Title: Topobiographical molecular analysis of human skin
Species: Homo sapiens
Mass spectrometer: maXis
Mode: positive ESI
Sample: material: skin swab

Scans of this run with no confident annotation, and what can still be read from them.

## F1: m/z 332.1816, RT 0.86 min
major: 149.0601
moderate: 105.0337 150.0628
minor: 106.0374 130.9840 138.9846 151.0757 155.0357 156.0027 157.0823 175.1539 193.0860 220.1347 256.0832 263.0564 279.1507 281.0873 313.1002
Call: Tentative composition C19H26NO4+. A better scan would help confirm this. Confidence 0.61.
Peaks:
- 149.0601 C9H9O2+
- 105.0337 C7H5O+

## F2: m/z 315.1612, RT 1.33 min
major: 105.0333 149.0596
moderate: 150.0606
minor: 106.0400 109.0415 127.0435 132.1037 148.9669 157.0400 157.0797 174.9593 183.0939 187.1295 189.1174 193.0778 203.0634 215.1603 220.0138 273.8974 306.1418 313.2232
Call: Tentative composition C19H23O4+. A better scan would help confirm this. Confidence 0.61.
Structure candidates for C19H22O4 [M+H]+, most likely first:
- 2-(4-butoxyphenoxy)ethyl benzoate, CCCCOc1ccc(OCCOC(=O)c2ccccc2)cc1 (0.08)
- 2-[1-(4-ethylphenoxy)ethoxy]ethyl benzoate, CCc1ccc(OC(C)OCCOC(=O)c2ccccc2)cc1 (0.03)
- 2-[2-(1-phenylethoxy)ethoxy]ethyl benzoate, CC(OCCOCCOC(=O)c1ccccc1)c1ccccc1 (0.03)
- other (0.86)
Peaks:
- 149.0596 C9H9O2+
- 105.0333 C7H5O+

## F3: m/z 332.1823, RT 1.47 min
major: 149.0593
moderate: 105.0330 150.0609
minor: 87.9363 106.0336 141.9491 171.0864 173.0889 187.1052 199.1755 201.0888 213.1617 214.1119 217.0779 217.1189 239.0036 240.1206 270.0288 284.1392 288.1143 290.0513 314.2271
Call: Tentative composition C19H26NO4+. A better scan would help confirm this. Confidence 0.69.
Peaks:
- 240.1206 C12H18NO4+ loss of C7H8
- 217.1189 C14H17O2+
- 213.1617 C16H21+
- 201.0888 C13H13O2+
- 149.0593 C9H9O2+
- 105.0330 C7H5O+

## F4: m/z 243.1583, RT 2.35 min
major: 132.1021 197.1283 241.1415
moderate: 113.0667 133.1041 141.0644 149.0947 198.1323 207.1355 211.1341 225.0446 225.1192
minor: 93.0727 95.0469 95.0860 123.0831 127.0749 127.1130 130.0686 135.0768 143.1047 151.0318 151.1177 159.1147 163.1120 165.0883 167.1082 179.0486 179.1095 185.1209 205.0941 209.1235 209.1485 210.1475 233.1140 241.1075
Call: Tentative composition C13H23O4+. This ion alone may not settle the call. Some main peaks are unassigned, so the spectrum may be mixed.

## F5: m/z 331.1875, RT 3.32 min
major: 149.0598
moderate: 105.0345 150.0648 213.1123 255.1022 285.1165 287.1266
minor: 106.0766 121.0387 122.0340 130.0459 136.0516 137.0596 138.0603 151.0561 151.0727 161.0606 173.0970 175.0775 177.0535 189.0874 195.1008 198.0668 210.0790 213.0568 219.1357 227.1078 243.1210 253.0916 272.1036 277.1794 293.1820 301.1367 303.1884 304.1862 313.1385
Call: Tentative composition C20H27O4+. A better scan would help confirm this. Confidence 0.67.
Peaks:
- 287.1266 C17H19O4+ loss of C3H8
- 277.1794 C17H25O3+ loss of C3H2O
- 227.1078 C15H15O2+
- 219.1357 C14H19O2+
- 213.1123 C11H17O4+
- 195.1008 C11H15O3+
- 177.0535 C10H9O3+
- 173.0970 C12H13O+
- 161.0606 C10H9O2+
- 151.0727 C9H11O2+
- 149.0598 C9H9O2+
- 137.0596 C8H9O2+
- 105.0345 C7H5O+

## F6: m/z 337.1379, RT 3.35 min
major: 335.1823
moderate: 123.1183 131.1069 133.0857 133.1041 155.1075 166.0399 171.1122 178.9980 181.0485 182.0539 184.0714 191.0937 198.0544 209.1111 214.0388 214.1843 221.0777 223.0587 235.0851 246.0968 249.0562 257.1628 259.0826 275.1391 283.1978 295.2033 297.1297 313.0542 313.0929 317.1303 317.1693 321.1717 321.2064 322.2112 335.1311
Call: Tentative composition C19H22NaO4+. This ion alone may not settle the call.

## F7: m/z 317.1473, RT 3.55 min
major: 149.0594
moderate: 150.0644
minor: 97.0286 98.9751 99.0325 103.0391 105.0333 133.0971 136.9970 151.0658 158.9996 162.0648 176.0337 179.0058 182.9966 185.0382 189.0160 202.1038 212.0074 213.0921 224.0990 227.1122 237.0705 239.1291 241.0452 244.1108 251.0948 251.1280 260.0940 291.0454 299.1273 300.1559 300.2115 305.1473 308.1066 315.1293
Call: Tentative composition C17H21N2O4+. A better scan would help confirm this. Confidence 0.73.
Peaks:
- 213.0921 C14H13O2+
- 202.1038 C9H16NO4+
- 176.0337 C9H6NO3+
- 149.0594 C9H9O2+
- 105.0333 C7H5O+
- 103.0391 C4H7O3+

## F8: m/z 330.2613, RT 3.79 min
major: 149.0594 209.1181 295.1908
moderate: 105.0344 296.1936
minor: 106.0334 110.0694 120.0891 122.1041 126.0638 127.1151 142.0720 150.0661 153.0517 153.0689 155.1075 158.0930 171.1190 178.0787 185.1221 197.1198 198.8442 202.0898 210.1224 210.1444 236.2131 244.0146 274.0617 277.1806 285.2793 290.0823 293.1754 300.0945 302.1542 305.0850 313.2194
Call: Tentative composition C18H36NO4+. A better scan would help confirm this. Confidence 0.74.
Peaks:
- 155.1075 C9H15O2+
- 149.0594 C9H9O2+
- 105.0344 C7H5O+

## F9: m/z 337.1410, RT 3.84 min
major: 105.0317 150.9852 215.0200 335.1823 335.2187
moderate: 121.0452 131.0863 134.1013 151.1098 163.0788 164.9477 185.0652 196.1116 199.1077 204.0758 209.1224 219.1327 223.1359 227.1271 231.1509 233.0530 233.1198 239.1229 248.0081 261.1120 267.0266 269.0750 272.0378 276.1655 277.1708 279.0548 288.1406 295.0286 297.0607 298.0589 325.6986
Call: Tentative composition C19H22NaO4+. This ion alone may not settle the call.

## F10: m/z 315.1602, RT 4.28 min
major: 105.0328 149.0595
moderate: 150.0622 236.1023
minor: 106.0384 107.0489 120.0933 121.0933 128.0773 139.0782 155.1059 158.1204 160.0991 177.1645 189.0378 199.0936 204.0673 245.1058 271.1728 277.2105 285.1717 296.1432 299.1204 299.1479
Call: Ion C19H23O4+, likely [M+H]+ of C19H22O4; structure open. Confidence 0.77.
Peaks:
- 199.0936 C10H15O4+
- 155.1059 C9H15O2+
- 149.0595 C9H9O2+
- 107.0489 C7H7O+
- 105.0328 C7H5O+

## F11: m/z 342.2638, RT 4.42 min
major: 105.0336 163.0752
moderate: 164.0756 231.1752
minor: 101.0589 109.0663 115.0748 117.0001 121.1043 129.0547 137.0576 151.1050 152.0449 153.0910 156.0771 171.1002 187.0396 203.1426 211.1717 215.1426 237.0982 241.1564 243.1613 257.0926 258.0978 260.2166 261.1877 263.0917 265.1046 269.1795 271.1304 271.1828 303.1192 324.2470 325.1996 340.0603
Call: Tentative composition C19H36NO4+. Confidence 0.82.
Structure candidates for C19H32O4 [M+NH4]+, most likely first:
- 1-(4-hydroxy-3-methoxyphenyl)dodecane-3,5-diol, CCCCCCCC(O)CC(O)CCc1ccc(O)c(OC)c1 (0.11)
- other (0.89)
Peaks:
- 231.1752 C16H23O+
- 171.1002 C9H15O3+
- 163.0752 C10H11O2+
- 153.0910 C9H13O2+
- 137.0576 C8H9O2+
- 129.0547 C6H9O3+
- 115.0748 C6H11O2+
- 105.0336 C7H5O+
- 101.0589 C5H9O2+

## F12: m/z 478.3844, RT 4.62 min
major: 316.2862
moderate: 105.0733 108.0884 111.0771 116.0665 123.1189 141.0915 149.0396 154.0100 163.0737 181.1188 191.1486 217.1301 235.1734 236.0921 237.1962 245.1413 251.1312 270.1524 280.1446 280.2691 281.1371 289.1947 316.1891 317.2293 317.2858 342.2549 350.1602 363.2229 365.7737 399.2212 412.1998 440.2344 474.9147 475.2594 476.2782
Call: Tentative composition C29H52NO4+. A better scan would help confirm this.

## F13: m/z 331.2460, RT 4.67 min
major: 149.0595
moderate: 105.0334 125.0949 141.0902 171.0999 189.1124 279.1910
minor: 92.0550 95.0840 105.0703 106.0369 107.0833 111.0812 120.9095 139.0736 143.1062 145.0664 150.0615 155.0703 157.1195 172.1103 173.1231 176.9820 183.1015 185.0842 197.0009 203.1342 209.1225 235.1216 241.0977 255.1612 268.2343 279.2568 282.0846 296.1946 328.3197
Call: Tentatively 9-(9-hydroxynonoxy)-9-oxononanoic acid, O=C(O)CCCCCCCC(=O)OCCCCCCCCCO (C18H34O5, [M+H]+). A better scan would help confirm this. Confidence 0.53.
Structure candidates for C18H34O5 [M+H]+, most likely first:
- 9-(9-hydroxynonoxy)-9-oxononanoic acid, O=C(O)CCCCCCCC(=O)OCCCCCCCCCO (0.53)
- other (0.47)
Peaks:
- 279.1910 C17H27O3+ loss of CH8O2
- 189.1124 C9H17O4+
- 171.0999 C9H15O3+
- 157.1195 C9H17O2+
- 155.0703 C8H11O3+
- 149.0595 C9H9O2+
- 143.1062 C8H15O2+
- 141.0902 C8H13O2+
- 139.0736 C8H11O2+
- 125.0949 C8H13O+
- 111.0812 C7H11O+
- 107.0833 C8H11+
- 105.0703 C8H9+
- 105.0334 C7H5O+
- 95.0840 C7H11+

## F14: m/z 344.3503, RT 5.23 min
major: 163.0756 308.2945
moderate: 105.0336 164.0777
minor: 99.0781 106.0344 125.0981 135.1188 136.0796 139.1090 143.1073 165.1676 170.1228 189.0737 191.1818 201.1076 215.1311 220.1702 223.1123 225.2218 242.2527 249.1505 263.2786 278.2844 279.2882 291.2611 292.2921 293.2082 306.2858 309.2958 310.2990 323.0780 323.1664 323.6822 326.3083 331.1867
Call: Tentative composition C21H46NO2+. A better scan would help confirm this.

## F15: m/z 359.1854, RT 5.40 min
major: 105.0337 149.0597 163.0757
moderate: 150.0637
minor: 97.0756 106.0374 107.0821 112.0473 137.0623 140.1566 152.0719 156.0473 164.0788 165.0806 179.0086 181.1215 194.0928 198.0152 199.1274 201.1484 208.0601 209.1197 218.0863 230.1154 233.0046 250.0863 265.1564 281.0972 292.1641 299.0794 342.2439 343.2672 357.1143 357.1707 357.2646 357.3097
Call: Tentative composition C21H27O5+. A better scan would help confirm this. Confidence 0.86.
Peaks:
- 163.0757 C10H11O2+
- 149.0597 C9H9O2+
- 105.0337 C7H5O+

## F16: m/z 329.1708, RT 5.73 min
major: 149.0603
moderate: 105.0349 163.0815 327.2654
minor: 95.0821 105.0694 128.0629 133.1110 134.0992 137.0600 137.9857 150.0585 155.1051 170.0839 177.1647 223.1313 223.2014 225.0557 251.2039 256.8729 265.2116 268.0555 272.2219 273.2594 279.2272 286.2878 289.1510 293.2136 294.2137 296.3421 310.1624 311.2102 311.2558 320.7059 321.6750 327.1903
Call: Tentative composition C20H25O4+. A better scan would help confirm this. Confidence 0.86.
Peaks:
- 223.1313 C13H19O3+
- 177.1647 C13H21+
- 155.1051 C9H15O2+
- 149.0603 C9H9O2+
- 137.0600 C8H9O2+
- 105.0694 C8H9+
